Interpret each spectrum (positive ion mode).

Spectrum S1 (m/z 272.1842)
strong (>30%): 222.148 [C13H20NO2+ (CH6O2 lost)] 240.158 [C13H22NO3+ (CH4O lost)]
medium (5-30%): 100.111 [C6H14N+ (C8H12O4 lost)] 166.122 [C10H16NO+ (C4H10O3 lost)] 192.960 213.177 227.174 272.185 [C14H26NO4+ precursor]
weak (<5%): 86.096 [C5H12N+ (C9H14O4 lost)] 109.064 110.059 123.080 141.114 148.111 [C10H14N+ (C4H12O4 lost)] 182.080 196.132 [C11H18NO2+ (C3H8O2 lost)] 199.179 209.164 215.976 242.164
Which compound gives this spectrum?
Ion C14H26NO4+, likely [M+H]+ of C14H25NO4; structure open. Confidence 0.84. Eluted at 195 s.

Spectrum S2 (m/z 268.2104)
strong (>30%): 87.044 [C4H7O2+ (C8H23NO3 lost)] 89.059 [C4H9O2+ (C8H21NO3 lost)] 103.075 [C5H11O2+ (C7H19NO3 lost)] 131.069 [C6H11O3+ (C6H19NO2 lost)] 147.101 [C7H15O3+ (C5H15NO2 lost)] 223.153 [C10H23O5+ (C2H7N lost)] 259.165
medium (5-30%): 111.043 [C6H7O2+ (C6H23NO3 lost)] 133.085 [C6H13O3+ (C6H17NO2 lost)] 152.106 [C9H14NO+ (C3H16O4 lost)] 165.111 [C7H17O4+ (C5H13NO lost)] 175.095 177.111 218.152 219.121 227.158 236.163 241.155 245.168 250.160 251.147 268.210 [C12H30NO5+ precursor]
Identity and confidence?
Tentative composition C12H30NO5+. This spectrum alone may not be enough to confirm it. Confidence 0.70. Eluted at 195 s.

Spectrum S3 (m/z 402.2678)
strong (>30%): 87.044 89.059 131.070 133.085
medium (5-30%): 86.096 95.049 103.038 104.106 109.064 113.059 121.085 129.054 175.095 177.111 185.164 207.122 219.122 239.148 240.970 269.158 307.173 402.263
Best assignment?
Fragments with one fitting formula: 133.085 C6H13O3+, 131.070 C6H11O3+, 129.054 C6H9O3+, 121.085 C5H13O3+, 113.059 C6H9O2+, 109.064 C7H9O+, 104.106 C5H14NO+, 103.038 C4H7O3+, 95.049 C6H7O+, 89.059 C4H9O2+, 87.044 C4H7O2+, 86.096 C5H12N+. Often a marker: 133.085 (polyethylene glycol unit), 104.106 (choline), 89.059 (polyethylene glycol unit); isomers are possible. Formula: undetermined. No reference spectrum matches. Eluted at 199 s.

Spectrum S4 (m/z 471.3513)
strong (>30%): 100.111 [C6H14N+] 471.351 [C24H47N4O5+ precursor]
medium (5-30%): 209.164 [C12H21N2O+] 210.148 [C12H20NO2+] 227.174 [C12H23N2O2+] 228.158 [C12H22NO3+] 453.341 [C24H45N4O4+ (H2O lost)]
weak (<5%): 83.085 [C6H11+] 111.043 [C6H7O2+] 114.091 [C6H12NO+] 117.138 128.070 [C6H10NO2+] 140.069 182.153 [C11H20NO+] 226.190 [C12H24N3O+] 245.185 [C12H25N2O3+] 326.278 [C18H36N3O2+ (C6H11NO3 lost)] 336.227 337.210 343.305 [C18H39N4O2+ (C6H8O3 lost)] 358.268 [C18H36N3O4+ (C6H11NO lost)] 435.330 [C24H43N4O3+ (2 H2O lost)]
Best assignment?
Tentatively NCCCCCCNC(=O)CCCCC(=O)NCCCCCCNC(=O)CCCCC(=O)O or a related isomer (C24H46N4O5, [M+H]+). Confidence 0.52. Eluted at 204 s.
Structure candidates for C24H46N4O5 [M+H]+, most likely first: NCCCCCCNC(=O)CCCCC(=O)NCCCCCCNC(=O)CCCCC(=O)O, p=40% | none of these, p=60%

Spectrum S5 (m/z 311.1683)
strong (>30%): 89.059 [C4H9O2+] 133.085 [C6H13O3+ (C7H14O5 lost)]
medium (5-30%): 177.111 [C8H17O4+ (C5H10O4 lost)] 283.174 [C12H27O7+ (CO lost)]
weak (<5%): 107.069 114.090 293.227
What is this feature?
[M+H]+ of C13H26O8; best candidate, uncertain: O=COCCOCCOCCOCCOCCOCCO. Confidence 0.69. Eluted at 208 s.
Structure candidates for C13H26O8 [M+H]+, most likely first: O=COCCOCCOCCOCCOCCOCCO, p=69% | none of these, p=31%

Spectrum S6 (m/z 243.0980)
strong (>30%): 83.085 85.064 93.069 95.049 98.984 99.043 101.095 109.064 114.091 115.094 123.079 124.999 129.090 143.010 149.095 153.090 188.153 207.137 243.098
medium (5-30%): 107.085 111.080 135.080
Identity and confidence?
Fragments with one fitting formula: 153.090 C9H13O2+, 149.095 C10H13O+, 129.090 C7H13O2+, 123.079 C8H11O+, 114.091 C6H12NO+, 111.080 C7H11O+, 109.064 C7H9O+, 107.085 C8H11+, 101.095 C6H13O+, 99.043 C5H7O2+, 95.049 C6H7O+, 93.069 C7H9+, 85.064 C5H9O+, 83.085 C6H11+. Formula: undetermined. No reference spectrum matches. Eluted at 216 s.

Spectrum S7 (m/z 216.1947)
strong (>30%): 142.158 [C9H20N+ (C3H6O2 lost)] 216.195 [C12H26NO2+ precursor]
medium (5-30%): 86.096 [C5H12N+ (C7H14O2 lost)] 100.111 [C6H14N+ (C6H12O2 lost)] 188.163 [C10H22NO2+ (C2H4 lost)]
weak (<5%): 132.101 [C6H14NO2+ (C6H12 lost)] 134.072 160.132 [C8H18NO2+ (C4H8 lost)]
Identity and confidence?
Ion C12H26NO2+, likely [M+H]+ of C12H25NO2; structure open. Confidence 0.86. Eluted at 219 s.
Structure candidates for C12H25NO2 [M+H]+, most likely first: ethyl 2-(dibutylamino)acetate, CCCCN(CCCC)CC(=O)OCC, p=18% | none of these, p=82%

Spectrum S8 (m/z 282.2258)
strong (>30%): 103.075 [C5H11O2+ (C8H21NO3 lost)] 237.168 [C11H25O5+ (C2H7N lost)]
medium (5-30%): 89.059 [C4H9O2+ (C9H23NO3 lost)] 121.085 [C5H13O3+ (C8H19NO2 lost)] 161.116
weak (<5%): 87.044 [C4H7O2+ (C9H25NO3 lost)]
What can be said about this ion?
Ion C13H32NO5+, likely [M+NH4]+ of C13H28O5; structure open. Confidence 0.73. Eluted at 236 s.

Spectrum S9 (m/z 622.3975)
strong (>30%): 89.059 [C4H9O2+] 133.085 [C6H13O3+]
medium (5-30%): 87.044 [C4H7O2+] 101.059 [C5H9O2+] 145.085 [C7H13O3+] 177.111 [C8H17O4+] 239.148 [C10H23O6+] 283.174 [C12H27O7+] 577.340 [C25H53O14+ (C2H7N lost)]
weak (<5%): 99.044 131.070 [C6H11O3+] 189.111 [C9H17O4+] 195.122 [C8H19O5+] 221.138 327.201
Best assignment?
Ion C27H60NO14+, likely [M+NH4]+ of C27H56O14; structure open. Confidence 0.86. Eluted at 243 s.
Structure candidates for C27H56O14 [M+NH4]+, most likely first: COCCOCCOCCOCCOCCOCCOCCOCCOCCOCCOCCOCCOCCO, p=24% | OCCOCCOCCOCCOCCOCCOCCCOCCOCCOCCOCCOCCOCCO (in silico), p=4% | CC(COCCOCCOCCOCCOCCOCCO)OCCOCCOCCOCCOCCOCCO (in silico), p=3% | CC(O)COCCOCCOCCOCCOCCOCCOCCOCCOCCOCCOCCOCCO (in silico), p=3% | none of these, p=66%

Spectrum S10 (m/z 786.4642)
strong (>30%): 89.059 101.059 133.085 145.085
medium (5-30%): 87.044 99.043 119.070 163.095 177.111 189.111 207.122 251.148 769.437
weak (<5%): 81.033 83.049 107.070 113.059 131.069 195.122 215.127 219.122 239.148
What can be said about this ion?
Fragments with one fitting formula: 163.095 C7H15O4+, 145.085 C7H13O3+, 133.085 C6H13O3+, 119.070 C5H11O3+, 101.059 C5H9O2+, 99.043 C5H7O2+, 89.059 C4H9O2+, 87.044 C4H7O2+. Often a marker: 133.085 (polyethylene glycol unit), 89.059 (polyethylene glycol unit); isomers are possible. Formula: undetermined. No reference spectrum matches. Eluted at 245 s.

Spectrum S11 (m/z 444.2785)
strong (>30%): 89.059 [C4H9O2+] 101.059 [C5H9O2+] 133.085 [C6H13O3+] 371.226 [C16H35O9+ (C3H7NO lost)] 444.276 [C19H42NO10+ precursor]
medium (5-30%): 83.049 [C5H7O+] 86.096 87.044 [C4H7O2+] 95.049 [C6H7O+] 99.044 [C5H7O2+] 120.080 145.085 [C7H13O3+] 177.111 [C8H17O4+] 185.164 205.106 [C9H17O5+] 210.148 [C12H20NO2+] 283.174 [C12H27O7+ (C7H15NO3 lost)] 362.195 399.220 [C17H35O10+ (C2H7N lost)] 426.303
weak (<5%): 111.043 [C6H7O2+] 145.049 [C6H9O4+]
Annotation?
Tentative composition C19H42NO10+. Confidence 0.79. Eluted at 246 s.

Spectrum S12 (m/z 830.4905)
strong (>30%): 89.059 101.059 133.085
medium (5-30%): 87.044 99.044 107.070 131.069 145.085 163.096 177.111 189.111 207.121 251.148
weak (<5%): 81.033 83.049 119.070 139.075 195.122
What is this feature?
Fragments with one fitting formula: 163.096 C7H15O4+, 145.085 C7H13O3+, 133.085 C6H13O3+, 131.069 C6H11O3+, 107.070 C4H11O3+, 101.059 C5H9O2+, 99.044 C5H7O2+, 89.059 C4H9O2+, 87.044 C4H7O2+. Often a marker: 133.085 (polyethylene glycol unit), 89.059 (polyethylene glycol unit); isomers are possible. Formula: undetermined. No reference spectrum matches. Eluted at 252 s.

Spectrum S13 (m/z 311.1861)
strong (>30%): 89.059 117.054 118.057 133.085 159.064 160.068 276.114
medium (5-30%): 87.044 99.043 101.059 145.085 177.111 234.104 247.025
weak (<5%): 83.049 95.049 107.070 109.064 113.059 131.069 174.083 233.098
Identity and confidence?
Fragments with one fitting formula: 159.064 C7H11O4+, 145.085 C7H13O3+, 133.085 C6H13O3+, 117.054 C5H9O3+, 101.059 C5H9O2+, 99.043 C5H7O2+, 89.059 C4H9O2+, 87.044 C4H7O2+. Often a marker: 133.085 (polyethylene glycol unit), 89.059 (polyethylene glycol unit); isomers are possible. Formula: undetermined. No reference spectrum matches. Eluted at 252 s.

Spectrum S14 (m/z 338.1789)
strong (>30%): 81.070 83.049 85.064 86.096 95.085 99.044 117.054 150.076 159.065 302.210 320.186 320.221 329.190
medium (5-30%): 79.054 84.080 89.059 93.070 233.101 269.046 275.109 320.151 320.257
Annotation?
Fragments with one fitting formula: 159.065 C7H11O4+, 150.076 C6H8N5+, 117.054 C5H9O3+, 99.044 C5H7O2+, 95.085 C7H11+, 93.070 C7H9+, 89.059 C4H9O2+, 86.096 C5H12N+, 85.064 C5H9O+, 84.080 C5H10N+, 83.049 C5H7O+, 81.070 C6H9+, 79.054 C6H7+. Often a marker: 89.059 (polyethylene glycol unit), 86.096 (leucine or isoleucine immonium), 84.080 (lysine or pipecolate immonium); isomers are possible. Formula: undetermined. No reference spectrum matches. Eluted at 254 s.

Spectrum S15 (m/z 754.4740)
strong (>30%): 89.059 [C4H9O2+] 133.085 [C6H13O3+]
medium (5-30%): 87.044 [C4H7O2+] 101.059 [C5H9O2+] 145.085 [C7H13O3+] 177.111 [C8H17O4+] 709.414
weak (<5%): 99.043 131.070 [C6H11O3+] 175.096 189.111 221.136 239.148 283.175 754.478 [C33H72NO17+ precursor]
What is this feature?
Tentatively OCCCOCCOCCOCCOCCOCCOCCOCCOCCOCCOCCOCCOCCOCCOCCOCCO or a related isomer (C33H68O17, [M+NH4]+). Confidence 0.51. Eluted at 270 s.
Structure candidates for C33H68O17 [M+NH4]+, most likely first: COCCOCCOCCOCCOCCOCCOCCOCCOCCOCCOCCOCCOCCOCCOCCOCCO, p=30% | OCCCOCCOCCOCCOCCOCCOCCOCCOCCOCCOCCOCCOCCOCCOCCOCCO, p=4% | none of these, p=66%

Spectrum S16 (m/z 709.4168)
strong (>30%): 89.059 [C4H9O2+] 133.085 [C6H13O3+]
medium (5-30%): 87.044 [C4H7O2+] 101.059 [C5H9O2+] 145.085 [C7H13O3+] 177.111 [C8H17O4+]
weak (<5%): 99.044 107.070 [C4H11O3+]
Best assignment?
Tentative composition C31H65O17+. This ion alone may not settle the call. Confidence 0.84. Eluted at 271 s.

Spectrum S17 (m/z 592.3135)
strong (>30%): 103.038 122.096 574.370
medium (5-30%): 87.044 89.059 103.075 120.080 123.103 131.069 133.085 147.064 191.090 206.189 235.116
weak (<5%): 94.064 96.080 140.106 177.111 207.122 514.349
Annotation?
Fragments with one fitting formula: 147.064 C6H11O4+, 133.085 C6H13O3+, 131.069 C6H11O3+, 122.096 C8H12N+, 120.080 C8H10N+, 103.075 C5H11O2+, 103.038 C4H7O3+, 89.059 C4H9O2+, 87.044 C4H7O2+. Often a marker: 89.059 (polyethylene glycol unit); isomers are possible. Formula: undetermined. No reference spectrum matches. Eluted at 271 s.

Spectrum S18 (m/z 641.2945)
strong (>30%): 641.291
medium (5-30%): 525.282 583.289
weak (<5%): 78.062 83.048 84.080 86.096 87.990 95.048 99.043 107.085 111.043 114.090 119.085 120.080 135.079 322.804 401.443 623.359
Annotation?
Fragments with one fitting formula: 135.079 C9H11O+, 120.080 C8H10N+, 119.085 C9H11+, 114.090 C6H12NO+, 111.043 C6H7O2+, 107.085 C8H11+, 99.043 C5H7O2+, 95.048 C6H7O+, 86.096 C5H12N+, 84.080 C5H10N+, 83.048 C5H7O+. Often a marker: 86.096 (leucine or isoleucine immonium); isomers are possible. Formula: undetermined. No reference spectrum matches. Eluted at 281 s.

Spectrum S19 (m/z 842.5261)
strong (>30%): 89.059 [C4H9O2+] 133.085 [C6H13O3+]
medium (5-30%): 87.044 [C4H7O2+] 101.059 [C5H9O2+] 145.085 [C7H13O3+] 177.111 [C8H17O4+]
weak (<5%): 99.044 131.070 [C6H11O3+] 175.096 221.137 239.148 283.174 842.534 [C37H80NO19+ precursor]
Annotation?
Tentative composition C37H80NO19+. Confidence 0.54. Eluted at 284 s.

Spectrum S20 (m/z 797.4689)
strong (>30%): 89.059 [C4H9O2+] 133.085 [C6H13O3+]
medium (5-30%): 87.044 [C4H7O2+] 101.059 [C5H9O2+] 177.111 [C8H17O4+]
weak (<5%): 99.044 107.069 131.069 [C6H11O3+] 145.085 [C7H13O3+]
What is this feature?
Tentative composition C35H73O19+. Confidence 0.69. Eluted at 285 s.

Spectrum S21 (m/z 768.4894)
strong (>30%): 89.059 [C4H9O2+] 133.085 [C6H13O3+]
medium (5-30%): 87.044 [C4H7O2+] 131.070 [C6H11O3+] 175.096 [C8H15O4+] 177.111 [C8H17O4+] 768.496 [C34H74NO17+ precursor]
weak (<5%): 723.428
What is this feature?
Ion C34H74NO17+, likely [M+NH4]+ of C34H70O17; structure open. Confidence 0.90. Eluted at 291 s.
Structure candidates for C34H70O17 [M+NH4]+, most likely first: CCC(CO)(COCCOCCOCCOCCOCCOCCOCCO)COCCOCCOCCOCCOCCOCCOCCO (in silico), p=7% | CCC(COCCOCCOCCOCCO)(COCCOCCOCCOCCOCCO)COCCOCCOCCOCCOCCO (in silico), p=4% | none of these, p=89%

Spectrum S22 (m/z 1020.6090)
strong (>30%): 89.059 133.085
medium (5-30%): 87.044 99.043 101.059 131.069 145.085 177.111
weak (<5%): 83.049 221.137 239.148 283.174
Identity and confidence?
Fragments with one fitting formula: 145.085 C7H13O3+, 133.085 C6H13O3+, 131.069 C6H11O3+, 101.059 C5H9O2+, 99.043 C5H7O2+, 89.059 C4H9O2+, 87.044 C4H7O2+. Often a marker: 133.085 (polyethylene glycol unit), 89.059 (polyethylene glycol unit); isomers are possible. Formula: undetermined. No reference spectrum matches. Eluted at 292 s.

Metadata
Source given for the study: environmental samples
MS platform: Q Exactive
Preparation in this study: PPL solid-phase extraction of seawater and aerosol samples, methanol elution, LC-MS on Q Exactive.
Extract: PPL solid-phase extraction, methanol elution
Time: bloom 2B
Data set: IIN - MART2018 Sea Spray Aerosol
MassIVE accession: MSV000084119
